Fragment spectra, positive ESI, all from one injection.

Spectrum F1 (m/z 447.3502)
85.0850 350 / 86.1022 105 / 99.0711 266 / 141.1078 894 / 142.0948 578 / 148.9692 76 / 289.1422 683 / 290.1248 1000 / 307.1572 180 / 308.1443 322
Ion formula probably C28H47O4+. A better scan would help confirm this. Some main peaks are unassigned, so the spectrum may be mixed. Retention time: 1626 s.

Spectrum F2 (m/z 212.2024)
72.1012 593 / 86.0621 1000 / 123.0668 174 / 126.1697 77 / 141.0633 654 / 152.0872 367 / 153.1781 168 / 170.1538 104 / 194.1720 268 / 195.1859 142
Ion formula probably C13H26NO+. A better scan would help confirm this. Some main peaks are unassigned, so the spectrum may be mixed. Retention time: 1631 s.

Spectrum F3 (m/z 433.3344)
98.9848 431 / 149.0247 1000 (C8H5O3+) / 208.9550 46 / 210.9515 74 / 222.7946 34 / 222.9623 34 / 250.9206 29
Ion formula probably C27H45O4+. Retention time: 1640 s.
Candidates for C27H44O4 [M+H]+, with the chance of each: 16% 2-O-decyl 1-O-nonyl benzene-1,2-dicarboxylate, CCCCCCCCCCOC(=O)c1ccccc1C(=O)OCCCCCCCCC | 84% other

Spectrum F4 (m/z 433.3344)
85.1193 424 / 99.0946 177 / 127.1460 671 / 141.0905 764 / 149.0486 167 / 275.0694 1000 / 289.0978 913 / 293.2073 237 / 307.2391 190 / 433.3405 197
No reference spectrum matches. No formula scored well. Retention time: 1642 s.

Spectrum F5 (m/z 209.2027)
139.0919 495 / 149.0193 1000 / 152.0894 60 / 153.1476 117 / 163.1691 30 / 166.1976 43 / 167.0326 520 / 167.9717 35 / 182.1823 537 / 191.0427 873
The ion is C13H25N2+. A better scan would help confirm this. Some main peaks are unassigned, so the spectrum may be mixed. Retention time: 1644 s.

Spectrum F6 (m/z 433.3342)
98.9847 415 / 131.1696 30 / 149.0246 1000 (C8H5O3+) / 154.1231 56 / 157.0202 30 / 208.9552 69 / 210.9514 61 / 276.3236 36 / 309.9894 34 / 373.1668 39
Ion formula probably C27H45O4+. Retention time: 1651 s.
Candidates for C27H44O4 [M+H]+, with the chance of each: 16% 2-O-decyl 1-O-nonyl benzene-1,2-dicarboxylate, CCCCCCCCCCOC(=O)c1ccccc1C(=O)OCCCCCCCCC | 84% other

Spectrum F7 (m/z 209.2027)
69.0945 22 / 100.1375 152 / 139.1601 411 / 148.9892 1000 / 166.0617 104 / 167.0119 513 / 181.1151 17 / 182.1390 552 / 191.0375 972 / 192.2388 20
Ion formula probably C13H25N2+. A better scan would help confirm this. Some main peaks are unassigned, so the spectrum may be mixed. Retention time: 1654 s.

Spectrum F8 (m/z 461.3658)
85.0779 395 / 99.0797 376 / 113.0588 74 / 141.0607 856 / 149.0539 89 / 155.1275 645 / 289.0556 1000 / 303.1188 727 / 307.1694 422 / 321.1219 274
Ion formula probably C29H49O4+. A better scan would help confirm this. Some main peaks are unassigned, so the spectrum may be mixed. Retention time: 1655 s.

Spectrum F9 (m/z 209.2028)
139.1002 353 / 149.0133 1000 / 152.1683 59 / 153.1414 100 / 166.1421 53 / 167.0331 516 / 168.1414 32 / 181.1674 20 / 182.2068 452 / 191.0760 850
The ion is C13H25N2+. A better scan would help confirm this. Some main peaks are unassigned, so the spectrum may be mixed. Retention time: 1676 s.

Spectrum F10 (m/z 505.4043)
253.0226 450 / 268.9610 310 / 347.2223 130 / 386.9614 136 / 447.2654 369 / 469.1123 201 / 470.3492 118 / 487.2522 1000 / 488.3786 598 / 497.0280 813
Ion formula probably C30H53N2O4+. A better scan would help confirm this. Retention time: 1679 s.

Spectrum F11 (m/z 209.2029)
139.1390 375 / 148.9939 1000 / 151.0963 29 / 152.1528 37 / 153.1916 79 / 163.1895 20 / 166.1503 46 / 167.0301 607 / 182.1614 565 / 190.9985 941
Ion formula probably C13H25N2+. A better scan would help confirm this. Some main peaks are unassigned, so the spectrum may be mixed. Retention time: 1687 s.

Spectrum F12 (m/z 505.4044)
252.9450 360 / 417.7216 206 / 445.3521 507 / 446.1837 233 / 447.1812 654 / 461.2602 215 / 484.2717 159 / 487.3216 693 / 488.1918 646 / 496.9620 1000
Ion formula probably C30H53N2O4+. A better scan would help confirm this. Some main peaks are unassigned, so the spectrum may be mixed. Retention time: 1690 s.

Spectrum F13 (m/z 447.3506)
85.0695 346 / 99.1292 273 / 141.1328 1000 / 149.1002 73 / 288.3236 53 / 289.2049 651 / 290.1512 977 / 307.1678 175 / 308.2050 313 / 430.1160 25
Ion formula probably C28H47O4+. A better scan would help confirm this. Some main peaks are unassigned, so the spectrum may be mixed. Retention time: 1691 s.

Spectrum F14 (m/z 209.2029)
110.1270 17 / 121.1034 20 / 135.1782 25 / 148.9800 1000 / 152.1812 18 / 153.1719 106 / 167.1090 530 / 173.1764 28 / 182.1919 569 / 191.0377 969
The ion is C13H25N2+. A better scan would help confirm this. Some main peaks are unassigned, so the spectrum may be mixed. Retention time: 1698 s.

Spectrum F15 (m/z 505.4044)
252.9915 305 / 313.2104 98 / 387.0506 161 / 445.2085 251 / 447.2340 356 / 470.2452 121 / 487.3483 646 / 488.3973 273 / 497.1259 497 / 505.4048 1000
Ion formula probably C30H53N2O4+. A better scan would help confirm this. Some main peaks are unassigned, so the spectrum may be mixed. Retention time: 1713 s.

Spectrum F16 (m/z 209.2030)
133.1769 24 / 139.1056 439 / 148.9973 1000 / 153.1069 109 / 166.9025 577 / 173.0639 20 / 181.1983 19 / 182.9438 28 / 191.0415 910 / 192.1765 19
Ion formula probably C13H25N2+. A better scan would help confirm this. Some main peaks are unassigned, so the spectrum may be mixed. Retention time: 1721 s.

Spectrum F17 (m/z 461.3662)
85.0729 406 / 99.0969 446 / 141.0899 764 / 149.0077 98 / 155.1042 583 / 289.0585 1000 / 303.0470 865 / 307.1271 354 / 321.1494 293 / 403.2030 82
Ion formula probably C29H49O4+. A better scan would help confirm this. Some main peaks are unassigned, so the spectrum may be mixed. Retention time: 1722 s.

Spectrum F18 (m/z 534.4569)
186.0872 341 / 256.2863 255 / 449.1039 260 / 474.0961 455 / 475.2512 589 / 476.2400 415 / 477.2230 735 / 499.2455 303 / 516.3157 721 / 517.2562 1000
Ion formula probably C33H60NO4+. A better scan would help confirm this. Retention time: 1729 s.

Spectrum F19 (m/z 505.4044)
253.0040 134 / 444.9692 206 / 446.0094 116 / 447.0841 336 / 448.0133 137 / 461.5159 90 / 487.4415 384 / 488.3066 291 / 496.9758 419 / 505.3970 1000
Ion formula probably C30H53N2O4+. A better scan would help confirm this. Some main peaks are unassigned, so the spectrum may be mixed. Retention time: 1736 s.

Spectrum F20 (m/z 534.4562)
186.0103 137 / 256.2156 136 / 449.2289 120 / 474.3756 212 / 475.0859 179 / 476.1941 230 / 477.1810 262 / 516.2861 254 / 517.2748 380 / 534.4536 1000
Ion formula probably C33H60NO4+. A better scan would help confirm this. Some main peaks are unassigned, so the spectrum may be mixed. Retention time: 1741 s.

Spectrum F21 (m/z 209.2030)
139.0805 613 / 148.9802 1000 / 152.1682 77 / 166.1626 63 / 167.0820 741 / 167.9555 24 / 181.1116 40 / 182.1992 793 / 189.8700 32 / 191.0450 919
Ion formula probably C13H25N2+. A better scan would help confirm this. Some main peaks are unassigned, so the spectrum may be mixed. Retention time: 1744 s.

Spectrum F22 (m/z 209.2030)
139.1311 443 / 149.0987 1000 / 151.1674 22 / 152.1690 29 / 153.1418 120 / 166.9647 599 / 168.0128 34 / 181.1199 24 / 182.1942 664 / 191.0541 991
The ion is C13H25N2+. A better scan would help confirm this. Some main peaks are unassigned, so the spectrum may be mixed. Retention time: 1756 s.

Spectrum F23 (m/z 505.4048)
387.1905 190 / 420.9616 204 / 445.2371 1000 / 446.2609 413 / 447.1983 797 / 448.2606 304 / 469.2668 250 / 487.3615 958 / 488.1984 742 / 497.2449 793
Ion formula probably C30H53N2O4+. A better scan would help confirm this. Some main peaks are unassigned, so the spectrum may be mixed. Retention time: 1760 s.

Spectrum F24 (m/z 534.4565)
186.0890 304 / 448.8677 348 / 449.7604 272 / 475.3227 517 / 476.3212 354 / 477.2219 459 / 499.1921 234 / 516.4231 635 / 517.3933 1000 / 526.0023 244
Ion formula probably C33H60NO4+. A better scan would help confirm this. Retention time: 1765 s.

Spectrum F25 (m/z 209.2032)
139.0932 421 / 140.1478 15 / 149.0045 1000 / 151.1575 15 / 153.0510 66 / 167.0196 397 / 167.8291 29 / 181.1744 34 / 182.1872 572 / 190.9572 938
The ion is C13H25N2+. A better scan would help confirm this. Some main peaks are unassigned, so the spectrum may be mixed. Retention time: 1767 s.

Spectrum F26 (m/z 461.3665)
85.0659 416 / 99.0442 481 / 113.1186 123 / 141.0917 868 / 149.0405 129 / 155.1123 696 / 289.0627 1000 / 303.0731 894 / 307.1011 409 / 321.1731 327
Ion formula probably C29H49O4+. A better scan would help confirm this. Some main peaks are unassigned, so the spectrum may be mixed. Retention time: 1768 s.

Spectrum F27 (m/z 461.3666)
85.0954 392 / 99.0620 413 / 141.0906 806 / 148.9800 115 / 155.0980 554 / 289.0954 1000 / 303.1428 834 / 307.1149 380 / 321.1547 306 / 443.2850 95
Ion formula probably C29H49O4+. A better scan would help confirm this. Some main peaks are unassigned, so the spectrum may be mixed. Retention time: 1779 s.

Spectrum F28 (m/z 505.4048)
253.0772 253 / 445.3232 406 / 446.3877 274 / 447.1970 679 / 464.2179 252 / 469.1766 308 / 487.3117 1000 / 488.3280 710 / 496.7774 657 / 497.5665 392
Ion formula probably C30H53N2O4+. A better scan would help confirm this. Some main peaks are unassigned, so the spectrum may be mixed. Retention time: 1782 s.

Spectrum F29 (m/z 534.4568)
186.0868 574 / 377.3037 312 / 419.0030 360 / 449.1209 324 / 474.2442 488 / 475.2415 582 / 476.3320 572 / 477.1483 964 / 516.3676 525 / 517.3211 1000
Ion formula probably C33H60NO4+. A better scan would help confirm this. Retention time: 1787 s.

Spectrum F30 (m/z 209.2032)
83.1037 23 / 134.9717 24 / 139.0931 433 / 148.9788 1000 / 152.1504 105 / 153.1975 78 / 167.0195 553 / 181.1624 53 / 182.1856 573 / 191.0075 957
The ion is C13H25N2+. A better scan would help confirm this. Some main peaks are unassigned, so the spectrum may be mixed. Retention time: 1789 s.

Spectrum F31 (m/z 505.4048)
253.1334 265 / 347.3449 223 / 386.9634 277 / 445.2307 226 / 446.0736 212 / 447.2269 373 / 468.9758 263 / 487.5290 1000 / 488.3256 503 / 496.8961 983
Ion formula probably C30H53N2O4+. A better scan would help confirm this. Some main peaks are unassigned, so the spectrum may be mixed. Retention time: 1793 s.

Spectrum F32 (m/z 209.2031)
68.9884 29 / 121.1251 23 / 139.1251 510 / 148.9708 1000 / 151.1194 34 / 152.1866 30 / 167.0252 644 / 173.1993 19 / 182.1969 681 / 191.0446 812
Reads as siloxane background ion. A better scan would help confirm this. Retention time: 1801 s.

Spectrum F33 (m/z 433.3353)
98.9850 588 / 101.9387 43 / 149.0248 1000 (C8H5O3+) / 154.1214 77 / 177.0288 76 / 205.0433 38 / 208.9548 105 / 210.9528 74 / 351.1617 46 / 416.3070 43
Ion formula probably C27H45O4+. Retention time: 1842 s.
Candidates for C27H44O4 [M+H]+, with the chance of each: 16% 2-O-decyl 1-O-nonyl benzene-1,2-dicarboxylate, CCCCCCCCCCOC(=O)c1ccccc1C(=O)OCCCCCCCCC | 84% other

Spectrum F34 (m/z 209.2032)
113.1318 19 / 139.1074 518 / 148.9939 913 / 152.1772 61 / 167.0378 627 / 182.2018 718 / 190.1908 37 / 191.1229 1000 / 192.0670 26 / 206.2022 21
Ion formula probably C13H25N2+. A better scan would help confirm this. Some main peaks are unassigned, so the spectrum may be mixed. Retention time: 1845 s.

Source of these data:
Acquired on: LTQ Velos ETD
This injection: method: lipidomics LC-MS/MS positive mode; run type: blank
Data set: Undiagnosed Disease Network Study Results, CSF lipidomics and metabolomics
